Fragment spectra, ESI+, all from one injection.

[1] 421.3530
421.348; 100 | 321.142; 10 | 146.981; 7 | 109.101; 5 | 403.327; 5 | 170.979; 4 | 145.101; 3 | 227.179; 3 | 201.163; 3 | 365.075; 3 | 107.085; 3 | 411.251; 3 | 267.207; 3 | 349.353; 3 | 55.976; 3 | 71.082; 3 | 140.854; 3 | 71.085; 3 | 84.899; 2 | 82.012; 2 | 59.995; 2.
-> Fragments with one fitting formula: 145.101 C11H13+, 109.101 C8H13+, 107.085 C8H11+, 71.085 C5H11+. tR 10.3 min.

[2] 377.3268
85.101; 100 <C6H13+> | 71.085; 74 <C5H11+> | 89.059; 56 | 133.085; 42 | 57.069; 31 <C4H9+> | 195.122; 28 <C8H19O5+ (C13H26 lost)> | 59.049; 26 <C3H7O+> | 117.091; 19 <C6H13O2+> | 86.104; 9 | 107.070; 9 <C4H11O3+> | 151.096; 9 <C6H15O4+> | 103.075; 8 <C5H11O2+> | 72.088; 6 | 99.116; 6 <C7H15+> | 177.111; 5 | 83.085; 5 <C6H11+> | 97.101; 4 | 134.089; 4 | 196.126; 4 | 69.069; 3 | 58.073; 3 | 90.062; 3.
-> [M+H]+ of C21H44O5; a weak lead is 2-[2-[2-(2-tridecoxyethoxy)ethoxy]ethoxy]ethanol, CCCCCCCCCCCCCOCCOCCOCCOCCO or something close to it. Class: Organooxygen compounds. tR 10.4 min.
Candidates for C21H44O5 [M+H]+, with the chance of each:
- 2-[2-[2-(2-tridecoxyethoxy)ethoxy]ethoxy]ethanol, CCCCCCCCCCCCCOCCOCCOCCOCCO, p=35%
- other, p=65%

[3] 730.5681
59.049; 100 <C3H7O+> | 173.153; 64 <C10H21O2+> | 117.090; 41 <C6H13O2+> | 115.111; 36 <C7H15O+> | 57.070; 7 <C4H9+> | 214.784; 5 | 146.027; 5 | 516.373; 5 | 74.059; 5 | 469.086; 4 | 363.274; 4 | 511.010; 4.
-> Ion C37H80NO12+, likely [M+NH4]+ of C37H76O12; structure open. Class: Organooxygen compounds. tR 10.4 min.
Candidates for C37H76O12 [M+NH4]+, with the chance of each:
- CCCCOCC(C)OCC(C)OCC(C)OCC(C)OCC(C)OCC(C)OCC(C)OCC(C)OCC(C)OCC(C)OCC(C)O, p=35%
- CCCCOC(C)COC(C)COC(C)COC(C)COC(C)COC(C)COC(C)COC(C)COC(C)COC(C)COC(C)CO, p=20%
- CCCCOCCCOCCCOCCCOCCCOCCCOCCCOCCCOCCCOCCCOCCCOCCCO, p=3%
- other, p=42%

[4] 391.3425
85.101; 100 <C6H13+> | 71.085; 62 <C5H11+> | 59.049; 31 <C3H7O+> | 57.070; 27 <C4H9+> | 117.090; 23 <C6H13O2+> | 89.059; 23 | 391.339; 15 <C22H47O5+ precursor> | 195.123; 13 <C8H19O5+ (C14H28 lost)> | 133.086; 13 | 294.683; 4 | 69.070; 4 | 83.085; 4 | 185.131; 4 | 178.914; 4 | 151.096; 4 | 113.876; 4 | 383.288; 4 | 259.774; 3 | 283.793; 3 | 253.043; 3 | 160.131; 3 | 70.079; 3 | 213.904; 3 | 125.843; 3 | 125.933; 3.
-> [M+H]+ of C22H46O5; a weak lead is CCCCCCCCCCOCC(C)OCC(C)OCC(C)OCC(C)O or something close to it. tR 10.7 min.
Candidates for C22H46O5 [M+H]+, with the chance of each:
- CCCCCCCCCCOCC(C)OCC(C)OCC(C)OCC(C)O, p=51%
- 2-[2-[2-(2-decoxypropoxy)propoxy]propoxy]propan-1-ol, CCCCCCCCCCOC(C)COC(C)COC(C)COC(C)CO, p=11%
- other, p=38%

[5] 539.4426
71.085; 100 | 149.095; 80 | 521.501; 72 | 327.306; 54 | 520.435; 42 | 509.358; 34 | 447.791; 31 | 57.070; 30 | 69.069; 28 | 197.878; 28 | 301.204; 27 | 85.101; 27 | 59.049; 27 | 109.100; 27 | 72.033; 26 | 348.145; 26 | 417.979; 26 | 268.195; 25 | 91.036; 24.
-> Tentative composition C29H61O8+. What was isolated is the M+2 isotope of that ion. tR 10.8 min.

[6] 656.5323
71.085; 100 <C5H11+> | 117.090; 59 <C6H13O2+> | 59.049; 33 <C3H7O+> | 57.069; 27 <C4H9+> | 113.132; 15 <C8H17+> | 97.101; 10 <C7H13+> | 471.370; 9 | 233.175; 9 | 101.096; 7 <C6H13O+> | 517.202; 6 | 206.213; 5 | 313.781; 5 | 470.330; 5 <C22H48NO9+ (C12H26O lost)> | 477.845; 5 | 70.953; 5 | 193.041; 5 | 189.895; 5 | 69.070; 5 <C5H9+> | 189.881; 4 | 58.956; 4 | 65.957; 4.
-> Ion C34H74NO10+, likely [M+NH4]+ of C34H70O10; structure open. Class: Organooxygen compounds. tR 10.9 min.

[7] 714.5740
71.085; 100 <C5H11+> | 117.091; 51 <C6H13O2+> | 59.049; 33 <C3H7O+> | 57.070; 26 <C4H9+> | 113.132; 11 <C8H17+> | 97.101; 10 <C7H13+> | 175.132; 7 <C9H19O3+> | 171.174; 7 <C11H23O+> | 101.096; 7 <C6H13O+> | 501.099; 7 | 115.075; 6 <C6H11O2+> | 111.117; 6 <C8H15+> | 273.063; 4 | 169.984; 4 | 179.058; 4 | 204.915; 4 | 69.070; 4 | 460.366; 4 | 149.190; 4 | 616.905; 4 | 381.698; 4 | 400.832; 4 | 221.163; 4 | 87.019; 3.
-> Ion C37H80NO11+, likely [M+NH4]+ of C37H76O11; structure open. tR 11.0 min.

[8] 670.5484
71.085; 100 <C5H11+> | 59.049; 47 <C3H7O+> | 117.091; 46 <C6H13O2+> | 211.089; 18 | 400.766; 17 | 373.262; 17 | 428.067; 17 | 329.769; 16 | 241.093; 16.
-> Ion C35H76NO10+, likely [M+NH4]+ of C35H72O10; structure open. Class: Organooxygen compounds. A better scan would help confirm this. tR 11.1 min.
Candidates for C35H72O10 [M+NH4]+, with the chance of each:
- CCCCCCCCOCC(C)OCC(C)OCC(C)OCC(C)OCC(C)OCC(C)OCC(C)OCC(C)OCC(C)O (in silico), p=11%
- other, p=89%

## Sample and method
Source given for the study: environmental samples
Mass spectrometer: LTQ Orbitrap Elite
Material: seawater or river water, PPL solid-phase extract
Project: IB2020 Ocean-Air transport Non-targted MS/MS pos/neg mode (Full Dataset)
